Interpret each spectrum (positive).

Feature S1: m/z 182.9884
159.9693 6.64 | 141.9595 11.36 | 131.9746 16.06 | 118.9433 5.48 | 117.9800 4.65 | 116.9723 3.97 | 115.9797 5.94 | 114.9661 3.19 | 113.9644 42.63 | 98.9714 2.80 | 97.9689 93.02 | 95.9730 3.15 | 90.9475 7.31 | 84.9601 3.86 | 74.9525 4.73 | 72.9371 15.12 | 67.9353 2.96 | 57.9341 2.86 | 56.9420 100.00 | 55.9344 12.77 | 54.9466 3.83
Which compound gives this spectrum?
Reads as inorganic or metal-containing ion. tR 25.2 min.

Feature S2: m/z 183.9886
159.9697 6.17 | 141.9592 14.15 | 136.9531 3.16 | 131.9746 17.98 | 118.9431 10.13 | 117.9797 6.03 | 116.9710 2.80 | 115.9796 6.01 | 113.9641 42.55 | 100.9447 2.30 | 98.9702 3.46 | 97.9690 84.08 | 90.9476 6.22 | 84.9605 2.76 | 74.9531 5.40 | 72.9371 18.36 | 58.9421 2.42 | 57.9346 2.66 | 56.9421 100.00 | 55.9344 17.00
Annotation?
Reads as inorganic or metal-containing ion. tR 25.3 min.

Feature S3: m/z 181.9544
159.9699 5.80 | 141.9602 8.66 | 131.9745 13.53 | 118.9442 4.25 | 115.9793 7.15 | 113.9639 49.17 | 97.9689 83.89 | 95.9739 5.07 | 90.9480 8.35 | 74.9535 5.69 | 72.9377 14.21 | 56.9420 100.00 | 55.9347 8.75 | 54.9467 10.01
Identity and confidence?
Reads as inorganic or metal-containing ion. tR 26.5 min.

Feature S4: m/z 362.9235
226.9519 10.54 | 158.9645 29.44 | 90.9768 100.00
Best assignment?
Reads as inorganic or metal-containing ion. tR 28.0 min.

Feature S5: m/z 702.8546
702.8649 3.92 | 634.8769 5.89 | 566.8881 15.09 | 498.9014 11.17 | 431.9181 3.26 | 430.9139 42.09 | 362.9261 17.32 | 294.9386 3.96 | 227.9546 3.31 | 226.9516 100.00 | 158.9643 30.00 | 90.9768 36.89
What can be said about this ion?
Reads as salt cluster ion (C10H6O16F6Na9+). tR 28.0 min.

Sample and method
Mass spectrometer: impact II
Run type: standard
Dose: Low concentration
Material: standard mixture of 134 endogenous metabolites
Method: reversed-phase, positive mode
Project: MetaboLights MTBLS1572 - GNPS Comparison of Full-Scan, Data-Dependent, and Data-Independent Acquisition Modes in Liquid Chromatography-Mass Spectrometry Based Untargeted Metabolomics.
